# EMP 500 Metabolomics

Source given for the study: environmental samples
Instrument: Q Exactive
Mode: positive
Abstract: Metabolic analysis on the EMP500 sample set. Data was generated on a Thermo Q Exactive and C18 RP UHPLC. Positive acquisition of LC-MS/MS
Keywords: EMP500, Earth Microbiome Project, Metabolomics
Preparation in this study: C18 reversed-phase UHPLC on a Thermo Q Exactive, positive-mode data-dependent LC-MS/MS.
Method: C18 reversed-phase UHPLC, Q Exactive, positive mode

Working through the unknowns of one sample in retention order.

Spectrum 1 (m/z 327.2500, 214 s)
m/z 55.0548/27 C4H7+;67.0546/60 C5H7+;69.0703/51 C5H9+;71.0859/36 C5H11+;79.0544/41 C6H7+;81.0701/100 C6H9+;83.0857/49 C6H11+;85.1013/34 C6H13+;91.0544/31 C7H7+;93.0700/67 C7H9+;95.0856/82 C7H11+;97.0649/28 C6H9O+;97.1013/33 C7H13+;99.0805/35 C6H11O+;105.0700/31 C8H9+;107.0858/72 C8H11+;109.0649/49 C7H9O+;109.1013/72 C8H13+;111.0806/54 C7H11O+;113.0960/39 C7H13O+;119.0857/48 C9H11+;121.1013/51 C9H13+;123.0806/34 C8H11O+;125.0964/43 C8H13O+;133.1012/45 C10H13+;135.1169/45 C10H15+;137.0962/36 C9H13O+;147.1170/44 C11H15+;149.1327/35 C11H17+;151.1117/27 C10H15O+;165.1277/44 C11H17O+;173.1176/25 C9H17O3+;235.1694/35;277.2158/82 C18H29O2+;291.1957/27;309.2057/28
Interpretation: Ion C19H35O4+, likely [M+H]+ of C19H34O4; structure open.

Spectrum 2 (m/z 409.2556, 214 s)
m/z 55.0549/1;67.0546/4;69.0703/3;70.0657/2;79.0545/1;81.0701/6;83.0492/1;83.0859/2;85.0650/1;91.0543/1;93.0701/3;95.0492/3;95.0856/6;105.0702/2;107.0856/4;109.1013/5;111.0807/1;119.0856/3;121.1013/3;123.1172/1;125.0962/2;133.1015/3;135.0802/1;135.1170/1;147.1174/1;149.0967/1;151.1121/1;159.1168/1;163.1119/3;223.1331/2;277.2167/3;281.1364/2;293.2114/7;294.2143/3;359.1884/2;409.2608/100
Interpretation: Small ions: 159.1168 C12H15+, 149.0967 C10H13O+, 147.1174 C11H15+, 135.1170 C10H15+, 133.1015 C10H13+, 123.1172 C9H15+, 121.1013 C9H13+, 119.0856 C9H11+, 109.1013 C8H13+, 107.0856 C8H11+, 105.0702 C8H9+, 95.0856 C7H11+, 93.0701 C7H9+, 91.0543 C7H7+, 83.0859 C6H11+, 81.0701 C6H9+, 79.0545 C6H7+, 70.0657 C4H8N+, 69.0703 C5H9+, 67.0546 C5H7+, 55.0549 C4H7+. No confident formula. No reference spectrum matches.

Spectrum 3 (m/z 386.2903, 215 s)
m/z 67.0547/5 C5H7+;69.0703/4;79.0545/4;81.0701/8 C6H9+;83.0492/6 C5H7O+;91.0544/3;92.0497/5 C6H6N+;93.0700/7 C7H9+;95.0858/9 C7H11+;102.0914/4;105.0699/11 C8H9+;106.0653/9 C7H8N+;107.0858/6 C8H11+;108.0447/11 C6H6NO+;109.0651/3;109.1013/4 C8H13+;119.0856/3;121.1014/5 C9H13+;123.1168/4 C9H15+;125.0963/3;133.1013/4;135.1170/5 C10H15+;156.0116/20;173.1326/4 C13H17+;202.0976/5;215.0927/7 C10H15O5+;229.1087/100 C11H17O5+;230.1161/51;231.1241/54 C11H19O5+;232.1280/5;245.1032/6;293.0700/8;305.1267/3;311.0805/8;320.1504/7;323.2216/3
Interpretation: Composition C21H40NO5+; not identified further. This scan alone may not settle the call.

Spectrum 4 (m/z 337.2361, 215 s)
m/z 55.0549/13 C4H7+;57.0705/16 C4H9+;62.0607/10;67.0547/21 C5H7+;69.0703/16 C5H9+;79.0545/16 C6H7+;81.0700/30 C6H9+;83.0494/12 C5H7O+;83.0859/13 C6H11+;85.0651/17 C5H9O+;93.0701/21 C7H9+;95.0492/16 C6H7O+;95.0856/30 C7H11+;97.0650/11 C6H9O+;97.1014/22 C7H13+;105.0701/13 C8H9+;107.0857/22 C8H11+;109.0651/14 C7H9O+;109.1016/17 C8H13+;115.0758/10 C6H11O2+;119.0860/12 C9H11+;121.1013/15 C9H13+;123.0808/12 C8H11O+;125.0963/16 C8H13O+;131.0494/10 C9H7O+;131.0859/11 C10H11+;133.1016/9 C10H13+;135.0807/19 C9H11O+;141.1277/10 C9H17O+;145.1015/10 C11H13+;147.0810/9 C10H11O+;287.1641/10;301.2150/16 C20H29O2+;305.1740/12;319.2276/40 C20H31O3+;337.2363/100 C20H33O4+ precursor
Interpretation: Composition C20H33O4+; not identified further. This scan alone may not settle the call.

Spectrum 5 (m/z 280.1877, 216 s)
m/z 55.0547/7 C4H7+;57.0704/6 C4H9+;67.0546/23 C5H7+;69.0702/12 C5H9+;71.0859/7 C5H11+;79.0544/7 C6H7+;81.0701/30 C6H9+;83.0857/7 C6H11+;85.0650/5 C5H9O+;85.1013/9 C6H13+;91.0544/5 C7H7+;93.0699/13 C7H9+;95.0492/5 C6H7O+;95.0856/33 C7H11+;97.1015/6 C7H13+;99.0807/6 C6H11O+;107.0857/13 C8H11+;109.1014/15 C8H13+;113.0962/10 C7H13O+;119.0857/7 C9H11+;121.1013/14 C9H13+;123.0806/6 C8H11O+;123.1170/9 C9H15+;131.0856/6 C10H11+;133.1014/10 C10H13+;135.0808/5 C9H11O+;135.1169/10 C10H15+;137.0963/5 C9H13O+;147.1172/6 C11H15+;149.0957/5 C10H13O+;149.1325/4 C11H17+;151.1120/17 C10H15O+;159.1169/5 C12H15+;249.1855/10;263.2003/5;280.1880/100 C14H27NNaO3+ precursor
Interpretation: Best ion formula, uncertain: C14H27NNaO3+. Another ion of the same compound would help confirm this.

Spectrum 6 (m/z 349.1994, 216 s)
m/z 55.0548/10 C4H7+;67.0547/11 C5H7+;69.0704/5 C5H9+;71.0495/9 C4H7O+;79.0544/7 C6H7+;81.0701/16 C6H9+;83.0493/17 C5H7O+;83.0859/7 C6H11+;91.0544/7 C7H7+;93.0701/9 C7H9+;95.0856/14 C7H11+;97.0649/6 C6H9O+;99.0805/8 C6H11O+;101.0599/14 C5H9O2+;105.0701/8 C8H9+;107.0856/10 C8H11+;109.1015/8 C8H13+;115.0755/22 C6H11O2+;117.0700/5 C9H9+;119.0856/8 C9H11+;121.1014/8 C9H13+;123.0806/6 C8H11O+;123.1169/5 C9H15+;125.0600/6 C7H9O2+;131.0856/7 C10H11+;133.1014/7 C10H13+;135.1170/6 C10H15+;145.1014/7 C11H13+;147.1172/5 C11H15+;159.1173/8 C12H15+;171.1177/5 C13H15+;173.1176/11 C9H17O3+;221.1154/7;223.0946/17;331.2278/6;349.1995/100 C20H29O5+ precursor
Interpretation: Best ion formula, uncertain: C20H29O5+. This scan alone may not settle the call.

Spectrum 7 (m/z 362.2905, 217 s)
m/z 55.0548/15 C4H7+;57.0703/14 C4H9+;67.0546/45 C5H7+;69.0703/26 C5H9+;71.0860/18 C5H11+;79.0545/14 C6H7+;81.0701/61 C6H9+;83.0858/30 C6H11+;91.0542/16 C7H7+;93.0699/36 C7H9+;95.0491/19 C6H7O+;95.0857/50 C7H11+;97.1014/25 C7H13+;99.0806/20 C6H11O+;105.0699/17 C8H9+;107.0856/36 C8H11+;109.1014/81 C8H13+;111.0804/20 C7H11O+;119.0854/24 C9H11+;121.1014/31 C9H13+;123.1168/22 C9H15+;125.0964/43 C8H13O+;131.0855/17 C10H11+;133.1013/27 C10H13+;135.0802/17 C9H11O+;135.1167/26 C10H15+;137.0963/14 C9H13O+;145.1010/15 C11H13+;147.1165/18 C11H15+;149.1327/14 C11H17+;155.1070/38 C9H15O2+;173.1175/100 C9H17O3+;187.1330/54 C10H19O3+;203.1278/30 C10H19O4+;212.2376/16 C14H30N+;277.2158/40 C18H29O2+
Interpretation: Ion C19H40NO5+, likely [M+NH4]+ of C19H36O5; structure open. Likely class: Fatty Acyls.

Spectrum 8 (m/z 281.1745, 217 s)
m/z 67.0547/7 C5H7+;69.0703/4 C5H9+;71.0859/4 C5H11+;79.0545/6 C6H7+;81.0702/13 C6H9+;83.0857/5 C6H11+;91.0543/5 C7H7+;93.0700/8 C7H9+;95.0856/11 C7H11+;99.0807/5 C6H11O+;107.0856/17 C8H11+;109.1013/7 C8H13+;111.0441/12 C6H7O2+;119.0857/7 C9H11+;121.1013/8 C9H13+;125.0601/4 C7H9O2+;125.0964/4 C8H13O+;133.1013/5 C10H13+;135.0805/5 C9H11O+;137.0599/100 C8H9O2+;137.0961/6 C9H13O+;147.1170/5 C11H15+;149.0963/5 C10H13O+;151.0757/4 C9H11O2+;151.1119/6 C10H15O+;161.0962/5 C11H13O+;175.1484/7 C13H19+;185.1326/8 C14H17+;203.1434/11 C14H19O+;213.1277/7 C15H17O+;221.1540/8 C14H21O2+;231.1385/5 C15H19O2+;249.1486/34 C15H21O3+;249.1844/5;263.2005/10;267.1591/41 C15H23O4+
Interpretation: Ion C16H25O4+, likely [M+H]+ of C16H24O4; structure open.

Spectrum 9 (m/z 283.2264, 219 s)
m/z 55.0548/17 C4H7+;67.0546/58 C5H7+;69.0703/29 C5H9+;71.0494/19 C4H7O+;71.0859/66 C5H11+;79.0545/22 C6H7+;81.0701/88 C6H9+;83.0857/31 C6H11+;85.0650/17 C5H9O+;93.0700/38 C7H9+;95.0856/89 C7H11+;97.0650/16 C6H9O+;99.0806/67 C6H11O+;107.0857/37 C8H11+;109.1013/67 C8H13+;111.0806/15 C7H11O+;119.0857/17 C9H11+;121.1014/45 C9H13+;123.1170/31 C9H15+;133.1012/17 C10H13+;135.1169/41 C10H15+;141.0914/14 C8H13O2+;145.1016/17 C11H13+;147.1173/24 C11H15+;149.0964/29 C10H13O+;149.1327/17 C11H17+;151.1119/29 C10H15O+;161.1330/14;205.1951/17 C15H25+;215.1799/23 C16H23+;219.1748/56 C15H23O+;233.1905/20 C16H25O+;247.1696/27;251.2006/43 C16H27O2+;265.1802/100;265.2160/23 C17H29O2+
Interpretation: Composition C17H31O3+; not identified further.

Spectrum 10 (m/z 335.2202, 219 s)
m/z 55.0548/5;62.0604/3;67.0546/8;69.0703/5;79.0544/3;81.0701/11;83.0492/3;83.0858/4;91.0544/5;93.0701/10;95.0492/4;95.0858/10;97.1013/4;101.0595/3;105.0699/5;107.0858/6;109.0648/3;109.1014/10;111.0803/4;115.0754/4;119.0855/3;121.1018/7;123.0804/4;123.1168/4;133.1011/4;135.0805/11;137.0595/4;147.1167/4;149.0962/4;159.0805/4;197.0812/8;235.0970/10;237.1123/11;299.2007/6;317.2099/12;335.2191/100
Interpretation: Precursor loses H2O to 317.2099, 2 H2O to 299.2007. Small ions: 147.1167 C11H15+, 133.1011 C10H13+, 123.1168 C9H15+, 121.1018 C9H13+, 119.0855 C9H11+, 109.1014 C8H13+, 107.0858 C8H11+, 105.0699 C8H9+, 97.1013 C7H13+, 95.0858 C7H11+, 93.0701 C7H9+, 91.0544 C7H7+, 83.0858 C6H11+, 81.0701 C6H9+, 79.0544 C6H7+, 69.0703 C5H9+, 67.0546 C5H7+, 62.0604 C2H8NO+, 55.0548 C4H7+. No confident formula. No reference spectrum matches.

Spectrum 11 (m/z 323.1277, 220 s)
m/z 62.0605/17;67.0547/14 C5H7+;79.0545/15 C6H7+;81.0702/42 C6H9+;93.0700/18 C7H9+;95.0856/19 C7H11+;97.1013/11;105.0701/11 C8H9+;107.0493/51 C7H7O+;107.0856/15 C8H11+;109.0650/34 C7H9O+;113.0598/17 C6H9O2+;119.0858/14 C9H11+;121.1016/13 C9H13+;123.0806/15 C8H11O+;125.0964/17 C8H13O+;131.0493/25 C9H7O+;131.0860/12 C10H11+;133.1014/11 C10H13+;135.0805/11 C9H11O+;137.0599/17 C8H9O2+;147.1170/12;161.0601/59 C10H9O2+;163.1121/15;231.0803/22 C17H11O+;248.0835/12 C17H12O2+•;259.0754/24 C18H11O2+;260.0831/22 C18H12O2+•;263.1067/30 C18H15O2+;273.1850/21;276.0773/11 C18H12O3+•;291.1015/100 C19H15O3+;291.1951/28;292.1062/17;305.2096/15;323.1276/41 C20H19O4+ precursor
Interpretation: Best ion formula, uncertain: C20H19O4+.

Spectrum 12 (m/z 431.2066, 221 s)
m/z 62.0606/3;69.0339/6 C4H5O+;81.0337/4;81.0702/3;83.0493/2;93.0700/3;95.0857/4 C7H11+;105.0702/5 C8H9+;107.0857/6 C8H11+;109.1013/3;111.0441/4 C6H7O2+;119.0857/27 C9H11+;121.1013/3;123.0807/2;129.0550/3;133.0650/100 C9H9O+;133.1017/2;134.0684/4;135.0806/10 C9H11O+;151.0753/3;161.0600/3;167.0706/3;198.1492/3;297.1328/4;323.0916/3;351.0869/16
Interpretation: Best ion formula, uncertain: C24H31O7+.

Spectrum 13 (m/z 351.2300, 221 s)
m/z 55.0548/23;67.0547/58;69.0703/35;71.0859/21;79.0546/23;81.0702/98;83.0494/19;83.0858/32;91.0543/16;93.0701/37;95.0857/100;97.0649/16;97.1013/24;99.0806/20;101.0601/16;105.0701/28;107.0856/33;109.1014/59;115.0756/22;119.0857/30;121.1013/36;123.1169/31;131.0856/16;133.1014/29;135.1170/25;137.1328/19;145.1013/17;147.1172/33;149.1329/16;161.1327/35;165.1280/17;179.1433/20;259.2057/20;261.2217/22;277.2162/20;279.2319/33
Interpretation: Small ions: 165.1280 C11H17O+, 161.1327 C12H17+, 149.1329 C11H17+, 147.1172 C11H15+, 145.1013 C11H13+, 137.1328 C10H17+, 135.1170 C10H15+, 133.1014 C10H13+, 131.0856 C10H11+, 123.1169 C9H15+, 121.1013 C9H13+, 119.0857 C9H11+, 109.1014 C8H13+, 107.0856 C8H11+, 105.0701 C8H9+, 97.1013 C7H13+, 95.0857 C7H11+, 93.0701 C7H9+, 91.0543 C7H7+, 83.0858 C6H11+, 81.0702 C6H9+, 79.0546 C6H7+, 71.0859 C5H11+, 69.0703 C5H9+, 67.0547 C5H7+, 55.0548 C4H7+. Ranked ion formulas (unconfirmed): C24H31O2+ (score 0.35, explains 100%). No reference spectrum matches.

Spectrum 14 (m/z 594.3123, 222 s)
m/z 50.9804/5;52.9323/5;69.0339/100 C4H5O+;69.0702/8 C5H9+;71.0498/7 C4H7O+;72.0863/6;79.0548/6 C6H7+;81.0702/6 C6H9+;83.0494/40 C5H7O+;85.0652/8 C5H9O+;87.0442/25 C4H7O2+;89.0596/9 C4H9O2+;95.0853/12 C7H11+;97.0643/6 C6H9O+;101.9287/6;107.0854/8 C8H11+;109.1015/7 C8H13+;112.1418/6;133.0860/7 C6H13O3+;137.0592/7 C8H9O2+;147.0448/6 C9H7O2+;155.0705/40 C8H11O3+;161.1330/7 C12H17+;164.9000/6;169.0868/7 C9H13O3+;183.1021/9 C10H15O3+;190.1303/7;259.1175/12 C12H19O6+;563.9438/7
Interpretation: Best ion formula, uncertain: C27H48NO13+.
Possible structures for C27H44O13 [M+NH4]+ (probability): 0.10 CCC1CCCC(OC2OC(CO)C(O)C3OC(C(=O)O)CCC4CC4OC23)C1OC1OC(C)C(O)C(O)C1O; 0.07 CCC1CCCC(OC2OC(CO)C(O)C3OC(C(=O)O)CCC4(CC4)OC23)C1OC1OC(C)C(O)C(O)C1O; 0.07 CC1CCCC(OC2OC(CO)C(O)C3OC(C(=O)O)CCCC4(CC4)OC23)C1OC1OC(C)C(O)C(O)C1O; 0.06 CCC1CCCC(OC2OC(CO)C(O)C3OC(C(=O)O)CC4(CC4)COC23)C1OC1OC(C)C(O)C(O)C1O; 0.05 CCC1CCCC(OC2OC(CO)C(O)C3OC(C(=O)O)CC4CC4COC23)C1OC1OC(C)C(O)C(O)C1O; 0.65 something else

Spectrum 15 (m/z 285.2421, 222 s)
m/z 55.0548/34 C4H7+;57.0704/22 C4H9+;67.0546/40 C5H7+;69.0702/84 C5H9+;71.0859/21 C5H11+;79.0545/18 C6H7+;81.0701/79 C6H9+;83.0857/70 C6H11+;85.0649/15 C5H9O+;91.0543/18 C7H7+;93.0700/32 C7H9+;95.0856/100 C7H11+;97.0650/18 C6H9O+;97.1013/73 C7H13+;99.0805/23 C6H11O+;105.0699/16 C8H9+;107.0857/31 C8H11+;109.1013/56 C8H13+;111.1170/28 C8H15+;119.0857/27 C9H11+;121.1013/61 C9H13+;123.1169/27 C9H15+;133.1013/37 C10H13+;135.1169/58 C10H15+;137.0962/15 C9H13O+;137.1326/15 C10H17+;139.1118/16 C9H15O+;147.1170/32 C11H15+;151.1119/32 C10H15O+;161.1327/25;217.1954/53 C16H25+;235.2059/37 C16H27O+;249.1846/19;253.0859/36;267.1957/40;268.2639/28
Interpretation: Composition C17H33O3+; not identified further. Likely class: Fatty Acyls.

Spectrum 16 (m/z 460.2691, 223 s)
m/z 69.0339/4;71.0859/54 C5H11+;72.0893/5;81.0700/5 C6H9+;93.0702/4;95.0857/3;99.0805/5 C6H11O+;107.0857/9 C8H11+;109.1015/2;111.0441/3;119.0857/100 C9H11+;120.0890/4;121.1010/3;129.0551/3;133.0652/4;133.1017/2;135.0806/28 C9H11O+;139.0758/2;145.1015/5 C11H13+;159.1171/2;163.1483/3;173.0967/3;213.1277/2;225.1281/8 C16H17O+;226.1313/2;243.1378/5 C16H19O2+;281.1378/3;395.2961/3;413.3051/4;414.3095/2;415.2120/3;423.2897/6;424.2931/5;441.3000/3;442.3045/3;447.3474/2
Interpretation: Composition C26H38NO6+; not identified further. This scan alone may not settle the call.
